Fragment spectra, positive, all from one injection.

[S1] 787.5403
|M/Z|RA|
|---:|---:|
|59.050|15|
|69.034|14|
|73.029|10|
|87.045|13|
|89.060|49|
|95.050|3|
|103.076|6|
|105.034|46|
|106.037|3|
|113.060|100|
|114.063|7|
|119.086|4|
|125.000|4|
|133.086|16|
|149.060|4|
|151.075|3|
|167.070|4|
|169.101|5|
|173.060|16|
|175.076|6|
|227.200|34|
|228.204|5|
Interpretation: Tentative composition C39H79O15+. This ion alone may not settle the call. (p = 0.71). Elutes at 24.1 min.
Peaks: 227.200: C14H27O2+; 175.076: C11H11O2+; 169.101: C13H13+; 113.060: C6H9O2+; 105.034: C7H5O+; 103.076: C5H11O2+; 89.060: C4H9O2+; 87.045: C4H7O2+; 73.029: C3H5O2+; 69.034: C4H5O+; 59.050: C3H7O+

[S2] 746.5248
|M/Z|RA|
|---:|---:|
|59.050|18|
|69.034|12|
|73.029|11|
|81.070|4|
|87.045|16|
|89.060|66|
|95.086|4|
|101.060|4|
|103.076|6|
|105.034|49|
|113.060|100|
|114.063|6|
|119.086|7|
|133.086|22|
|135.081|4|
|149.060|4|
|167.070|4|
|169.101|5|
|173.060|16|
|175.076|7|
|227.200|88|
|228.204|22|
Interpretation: Fragments with one fitting formula: 89.060 C4H9O2+, 87.045 C4H7O2+, 73.029 C3H5O2+, 59.050 C3H7O+. No formula scored well. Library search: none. Elutes at 24.1 min.

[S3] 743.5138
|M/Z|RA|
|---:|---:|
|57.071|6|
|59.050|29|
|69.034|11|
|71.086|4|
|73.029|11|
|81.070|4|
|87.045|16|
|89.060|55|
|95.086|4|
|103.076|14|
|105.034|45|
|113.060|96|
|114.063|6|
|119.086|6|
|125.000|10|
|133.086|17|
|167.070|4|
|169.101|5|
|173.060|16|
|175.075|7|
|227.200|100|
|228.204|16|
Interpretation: Tentatively CCCCCCCCCCCC(=O)OCCOCCOCCOCCOCCOCCOCCOCCOCCOCCOCCOCCOC or a related isomer (C37H74O14, [M+H]+). (p = 0.57). Elutes at 24.1 min.
Peaks: 227.200: C14H27O2+; 175.075: C11H11O2+; 169.101: C13H13+; 119.086: C9H11+; 113.060: C6H9O2+; 105.034: C7H5O+; 103.076: C5H11O2+; 95.086: C7H11+; 89.060: C4H9O2+; 87.045: C4H7O2+; 81.070: C6H9+; 73.029: C3H5O2+; 71.086: C5H11+; 69.034: C4H5O+; 59.050: C3H7O+; 57.071: C4H9+
Structure candidates for C37H74O14 [M+H]+, most likely first: CCCCCCCCCCCC(=O)OCCOCCOCCOCCOCCOCCOCCOCCOCCOCCOCCOCCOC, p=0.57; none of these, p=0.43

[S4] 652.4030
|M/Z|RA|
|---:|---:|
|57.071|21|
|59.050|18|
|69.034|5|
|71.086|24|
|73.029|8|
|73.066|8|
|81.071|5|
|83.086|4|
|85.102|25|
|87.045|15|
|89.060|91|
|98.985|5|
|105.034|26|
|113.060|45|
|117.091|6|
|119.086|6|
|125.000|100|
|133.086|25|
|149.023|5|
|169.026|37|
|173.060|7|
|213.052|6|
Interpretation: Fragments with one fitting formula: 89.060 C4H9O2+, 87.045 C4H7O2+, 85.102 C6H13+, 73.029 C3H5O2+, 71.086 C5H11+, 59.050 C3H7O+, 57.071 C4H9+. No formula scored well. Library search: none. Elutes at 24.1 min.

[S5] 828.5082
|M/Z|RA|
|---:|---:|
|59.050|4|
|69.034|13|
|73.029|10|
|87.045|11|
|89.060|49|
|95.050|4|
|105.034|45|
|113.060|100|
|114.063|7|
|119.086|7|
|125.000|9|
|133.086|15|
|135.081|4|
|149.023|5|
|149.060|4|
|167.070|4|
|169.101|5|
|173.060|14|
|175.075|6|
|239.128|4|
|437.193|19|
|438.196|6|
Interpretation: Fragments with one fitting formula: 89.060 C4H9O2+, 87.045 C4H7O2+, 73.029 C3H5O2+. No formula scored well. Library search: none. Elutes at 24.1 min.

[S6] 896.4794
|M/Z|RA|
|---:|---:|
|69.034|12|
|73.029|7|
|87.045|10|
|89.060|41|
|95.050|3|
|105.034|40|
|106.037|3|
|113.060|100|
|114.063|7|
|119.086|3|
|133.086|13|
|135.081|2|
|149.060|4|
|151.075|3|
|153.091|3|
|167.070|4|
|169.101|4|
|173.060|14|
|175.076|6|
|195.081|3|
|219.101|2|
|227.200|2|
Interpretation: Fragments with one fitting formula: 89.060 C4H9O2+, 87.045 C4H7O2+, 73.029 C3H5O2+. No formula scored well. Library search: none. Elutes at 24.2 min.

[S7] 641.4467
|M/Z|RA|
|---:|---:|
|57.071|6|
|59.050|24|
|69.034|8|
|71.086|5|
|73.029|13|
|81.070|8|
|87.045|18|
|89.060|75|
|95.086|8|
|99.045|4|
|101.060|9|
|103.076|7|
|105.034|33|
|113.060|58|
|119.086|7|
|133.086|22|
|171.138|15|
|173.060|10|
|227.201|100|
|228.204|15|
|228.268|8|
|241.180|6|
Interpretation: Tentative composition C32H65O12+. (p = 0.51). Elutes at 24.2 min.
Peaks: 241.180: C14H25O3+; 227.201: C14H27O2+; 171.138: C10H19O2+; 119.086: C9H11+; 113.060: C6H9O2+; 105.034: C7H5O+; 103.076: C5H11O2+; 101.060: C5H9O2+; 99.045: C5H7O2+; 95.086: C7H11+; 89.060: C4H9O2+; 87.045: C4H7O2+; 81.070: C6H9+; 73.029: C3H5O2+; 71.086: C5H11+; 69.034: C4H5O+; 59.050: C3H7O+; 57.071: C4H9+
Structure candidates for C32H64O12 [M+H]+, most likely first: CCCCCCCCCCCC(=O)OCCOCCOCCOCCOCCOCCOCCOCCOCCOCCO, p=0.21; none of these, p=0.79

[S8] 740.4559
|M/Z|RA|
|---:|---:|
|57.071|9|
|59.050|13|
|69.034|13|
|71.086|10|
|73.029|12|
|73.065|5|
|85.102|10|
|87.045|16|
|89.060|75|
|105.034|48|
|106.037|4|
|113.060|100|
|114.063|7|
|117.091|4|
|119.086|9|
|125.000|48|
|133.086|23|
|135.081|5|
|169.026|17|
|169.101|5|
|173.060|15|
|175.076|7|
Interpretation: Tentative composition C34H71KNO13+. This ion alone may not settle the call. (p = 0.88). Elutes at 24.2 min.
Peaks: 175.076: C11H11O2+; 169.026: C6H10KO3+; 135.081: C9H11O+; 125.000: C4H6KO2+; 119.086: C9H11+; 117.091: C6H13O2+; 113.060: C6H9O2+; 105.034: C7H5O+; 89.060: C4H9O2+; 87.045: C4H7O2+; 85.102: C6H13+; 73.065: C4H9O+; 73.029: C3H5O2+; 71.086: C5H11+; 69.034: C4H5O+; 59.050: C3H7O+; 57.071: C4H9+

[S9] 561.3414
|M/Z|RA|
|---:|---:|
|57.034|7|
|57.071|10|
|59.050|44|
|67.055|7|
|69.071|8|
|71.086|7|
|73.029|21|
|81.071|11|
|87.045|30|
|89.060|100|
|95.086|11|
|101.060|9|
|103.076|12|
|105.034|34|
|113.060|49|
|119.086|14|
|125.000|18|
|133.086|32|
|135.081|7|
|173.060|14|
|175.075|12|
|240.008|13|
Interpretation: Tentatively CCCCCCCCCCCC(=O)OCCOCCOCCOCCOCCOCCOCCOC or a related isomer (C27H54O9, [M+K]+). This ion alone may not settle the call. (p = 0.55). Elutes at 24.2 min.
Peaks: 175.075: C11H11O2+; 135.081: C9H11O+; 125.000: C4H6KO2+; 119.086: C9H11+; 113.060: C6H9O2+; 105.034: C7H5O+; 103.076: C5H11O2+; 101.060: C5H9O2+; 95.086: C7H11+; 89.060: C4H9O2+; 87.045: C4H7O2+; 81.071: C6H9+; 73.029: C3H5O2+; 71.086: C5H11+; 69.071: C5H9+; 67.055: C5H7+; 59.050: C3H7O+; 57.071: C4H9+; 57.034: C3H5O+

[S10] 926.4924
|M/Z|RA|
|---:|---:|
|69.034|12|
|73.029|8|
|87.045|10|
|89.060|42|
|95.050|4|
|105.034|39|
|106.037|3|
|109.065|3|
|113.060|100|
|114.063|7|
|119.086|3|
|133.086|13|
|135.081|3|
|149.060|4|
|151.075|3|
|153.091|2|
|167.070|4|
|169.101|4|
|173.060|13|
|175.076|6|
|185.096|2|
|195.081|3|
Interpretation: Fragments with one fitting formula: 89.060 C4H9O2+, 87.045 C4H7O2+, 73.029 C3H5O2+. No formula scored well. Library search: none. Elutes at 24.2 min.

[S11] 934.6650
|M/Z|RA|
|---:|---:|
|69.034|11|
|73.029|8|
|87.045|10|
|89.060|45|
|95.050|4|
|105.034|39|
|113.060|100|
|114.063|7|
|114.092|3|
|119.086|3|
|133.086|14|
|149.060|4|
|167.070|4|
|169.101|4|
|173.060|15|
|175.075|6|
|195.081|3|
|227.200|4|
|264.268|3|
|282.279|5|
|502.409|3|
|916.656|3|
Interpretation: Fragments with one fitting formula: 89.060 C4H9O2+, 87.045 C4H7O2+, 73.029 C3H5O2+. No formula scored well. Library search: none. Elutes at 24.2 min.

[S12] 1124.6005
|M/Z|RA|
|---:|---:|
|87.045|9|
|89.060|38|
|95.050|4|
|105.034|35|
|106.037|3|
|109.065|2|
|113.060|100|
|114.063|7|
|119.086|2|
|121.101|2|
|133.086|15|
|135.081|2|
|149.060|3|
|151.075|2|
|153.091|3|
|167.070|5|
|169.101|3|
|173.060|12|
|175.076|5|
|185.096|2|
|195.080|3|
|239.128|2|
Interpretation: Fragments with one fitting formula: 89.060 C4H9O2+, 87.045 C4H7O2+. No formula scored well. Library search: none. Elutes at 24.2 min.

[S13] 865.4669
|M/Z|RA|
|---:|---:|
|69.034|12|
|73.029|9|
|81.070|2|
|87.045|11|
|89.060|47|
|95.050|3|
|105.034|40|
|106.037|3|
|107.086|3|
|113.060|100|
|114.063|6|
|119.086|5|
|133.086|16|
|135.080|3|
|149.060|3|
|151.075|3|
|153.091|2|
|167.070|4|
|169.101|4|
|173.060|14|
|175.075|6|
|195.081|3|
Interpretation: Fragments with one fitting formula: 89.060 C4H9O2+, 87.045 C4H7O2+, 73.029 C3H5O2+. No formula scored well. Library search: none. Elutes at 24.2 min.

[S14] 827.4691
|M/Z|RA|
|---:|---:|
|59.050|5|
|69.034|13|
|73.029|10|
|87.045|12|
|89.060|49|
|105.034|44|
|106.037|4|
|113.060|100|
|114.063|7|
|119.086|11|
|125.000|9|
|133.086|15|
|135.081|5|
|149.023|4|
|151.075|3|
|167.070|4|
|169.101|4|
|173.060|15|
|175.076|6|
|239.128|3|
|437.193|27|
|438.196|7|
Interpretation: Fragments with one fitting formula: 89.060 C4H9O2+, 87.045 C4H7O2+, 73.029 C3H5O2+. No formula scored well. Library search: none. Elutes at 24.2 min.

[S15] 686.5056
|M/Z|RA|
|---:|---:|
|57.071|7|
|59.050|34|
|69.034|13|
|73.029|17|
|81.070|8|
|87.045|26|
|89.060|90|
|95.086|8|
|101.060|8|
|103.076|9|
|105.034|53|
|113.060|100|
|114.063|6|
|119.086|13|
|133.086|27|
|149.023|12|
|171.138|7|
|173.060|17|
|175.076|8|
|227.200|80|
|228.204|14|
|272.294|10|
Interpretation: Tentative composition C34H72NO12+. This spectrum alone may not be enough to confirm it. (p = 0.68). Elutes at 24.2 min.
Peaks: 272.294: C17H38NO+; 227.200: C14H27O2+; 175.076: C11H11O2+; 171.138: C10H19O2+; 119.086: C9H11+; 113.060: C6H9O2+; 105.034: C7H5O+; 103.076: C5H11O2+; 101.060: C5H9O2+; 95.086: C7H11+; 89.060: C4H9O2+; 87.045: C4H7O2+; 81.070: C6H9+; 73.029: C3H5O2+; 69.034: C4H5O+; 59.050: C3H7O+; 57.071: C4H9+
Structure candidates for C34H68O12 [M+NH4]+, most likely first: CCCCCCCCCCCCOCCOCCOCCOCCOCCOCCOCCOCCOCCOCCOC(C)=O, p=0.27; none of these, p=0.73

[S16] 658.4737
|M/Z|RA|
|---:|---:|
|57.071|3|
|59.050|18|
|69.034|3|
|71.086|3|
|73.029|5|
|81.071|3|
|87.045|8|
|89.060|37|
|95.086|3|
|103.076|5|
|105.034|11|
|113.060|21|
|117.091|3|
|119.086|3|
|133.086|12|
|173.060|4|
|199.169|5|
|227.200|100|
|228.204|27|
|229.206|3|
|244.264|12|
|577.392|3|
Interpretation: Tentative composition C32H68NO12+. (p = 0.68). Elutes at 24.2 min.
Peaks: 244.264: C15H34NO+; 227.200: C14H27O2+; 199.169: C12H23O2+; 113.060: C6H9O2+; 105.034: C7H5O+; 103.076: C5H11O2+; 89.060: C4H9O2+; 87.045: C4H7O2+; 73.029: C3H5O2+; 59.050: C3H7O+
Structure candidates for C32H64O12 [M+NH4]+, most likely first: CCCCCCCCCCCC(=O)OCCOCCOCCOCCOCCOCCOCCOCCOCCOCCO, p=0.28; none of these, p=0.72

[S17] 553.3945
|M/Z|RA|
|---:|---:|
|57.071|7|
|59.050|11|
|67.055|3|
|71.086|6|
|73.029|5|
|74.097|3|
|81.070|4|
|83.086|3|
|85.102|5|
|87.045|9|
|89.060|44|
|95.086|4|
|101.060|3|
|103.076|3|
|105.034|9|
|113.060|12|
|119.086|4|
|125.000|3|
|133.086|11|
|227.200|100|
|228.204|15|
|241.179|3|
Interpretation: Tentative composition C28H57O10+. (p = 0.80). Elutes at 24.2 min.
Peaks: 227.200: C14H27O2+; 119.086: C9H11+; 113.060: C6H9O2+; 105.034: C7H5O+; 89.060: C4H9O2+; 87.045: C4H7O2+; 85.102: C6H13+; 81.070: C6H9+; 73.029: C3H5O2+; 71.086: C5H11+; 59.050: C3H7O+; 57.071: C4H9+

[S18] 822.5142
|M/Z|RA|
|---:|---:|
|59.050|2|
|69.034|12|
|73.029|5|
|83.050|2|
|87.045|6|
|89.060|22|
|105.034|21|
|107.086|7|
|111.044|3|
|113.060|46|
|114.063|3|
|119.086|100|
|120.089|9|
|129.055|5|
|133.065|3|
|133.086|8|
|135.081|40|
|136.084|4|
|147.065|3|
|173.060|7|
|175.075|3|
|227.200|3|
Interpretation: Fragments with one fitting formula: 89.060 C4H9O2+, 87.045 C4H7O2+, 73.029 C3H5O2+. No formula scored well. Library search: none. Elutes at 24.3 min.

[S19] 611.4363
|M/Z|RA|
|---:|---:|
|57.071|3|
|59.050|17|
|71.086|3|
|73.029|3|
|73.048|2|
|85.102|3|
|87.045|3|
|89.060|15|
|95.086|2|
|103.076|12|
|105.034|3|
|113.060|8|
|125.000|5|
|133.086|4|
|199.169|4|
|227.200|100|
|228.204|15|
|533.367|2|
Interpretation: Tentatively CCCCCCCCCCCC(=O)OCCOCCOCCOCCOCCOCCOCCOCCOCCOC or a related isomer (C31H62O11, [M+H]+). (p = 0.70). Elutes at 24.3 min.
Peaks: 227.200: C14H27O2+; 113.060: C6H9O2+; 103.076: C5H11O2+; 89.060: C4H9O2+; 59.050: C3H7O+
Structure candidates for C31H62O11 [M+H]+, most likely first: CCCCCCCCCCCC(=O)OCCOCCOCCOCCOCCOCCOCCOCCOCCOC, p=0.70; none of these, p=0.30

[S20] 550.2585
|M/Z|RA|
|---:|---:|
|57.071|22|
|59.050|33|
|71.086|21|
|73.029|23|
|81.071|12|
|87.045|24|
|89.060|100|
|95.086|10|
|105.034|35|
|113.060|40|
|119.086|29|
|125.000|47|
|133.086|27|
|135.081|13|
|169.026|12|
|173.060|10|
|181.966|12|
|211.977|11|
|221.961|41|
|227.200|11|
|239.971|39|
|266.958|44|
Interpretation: Fragments with one fitting formula: 89.060 C4H9O2+, 87.045 C4H7O2+, 81.071 C6H9+, 73.029 C3H5O2+, 71.086 C5H11+, 59.050 C3H7O+, 57.071 C4H9+. No formula scored well. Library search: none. Elutes at 24.3 min.

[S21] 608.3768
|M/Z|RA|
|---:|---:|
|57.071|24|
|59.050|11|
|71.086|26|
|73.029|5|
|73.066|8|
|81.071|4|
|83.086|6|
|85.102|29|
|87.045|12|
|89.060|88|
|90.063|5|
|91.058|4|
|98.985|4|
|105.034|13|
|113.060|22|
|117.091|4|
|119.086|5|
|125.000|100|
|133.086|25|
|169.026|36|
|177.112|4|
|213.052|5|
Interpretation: Likely formula C26H55O12P ([M+NH4]+, ion C26H59NO12P+). (p = 0.78). Elutes at 24.3 min.
Peaks: 213.052: C6H14O6P+; 177.112: C8H17O4+; 169.026: C4H10O5P+; 125.000: C2H6O4P+; 119.086: C9H11+; 117.091: C6H13O2+; 113.060: C6H9O2+; 105.034: C7H5O+; 98.985: H4O4P+; 89.060: C4H9O2+; 87.045: C4H7O2+; 85.102: C6H13+; 83.086: C6H11+; 81.071: C6H9+; 73.066: C4H9O+; 73.029: C3H5O2+; 71.086: C5H11+; 59.050: C3H7O+; 57.071: C4H9+
Structure candidates for C26H55O12P [M+NH4]+, most likely first: CCCCCCCCCCOCCOCCOCCOCCOCCOCCOCCOCCOP(=O)(O)O (in silico), p=0.14; none of these, p=0.86

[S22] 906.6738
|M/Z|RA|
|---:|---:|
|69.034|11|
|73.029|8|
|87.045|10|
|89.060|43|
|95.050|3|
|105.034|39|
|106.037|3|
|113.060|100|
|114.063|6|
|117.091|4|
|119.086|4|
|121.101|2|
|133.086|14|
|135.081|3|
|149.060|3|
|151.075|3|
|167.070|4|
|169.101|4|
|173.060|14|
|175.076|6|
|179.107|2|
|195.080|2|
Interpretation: Fragments with one fitting formula: 89.060 C4H9O2+, 87.045 C4H7O2+, 73.029 C3H5O2+. No formula scored well. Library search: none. Elutes at 24.3 min.

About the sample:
Source: Theonella swinhoei
Acquired on: Q Exactive
This injection: strain: yellow chemotype
Title: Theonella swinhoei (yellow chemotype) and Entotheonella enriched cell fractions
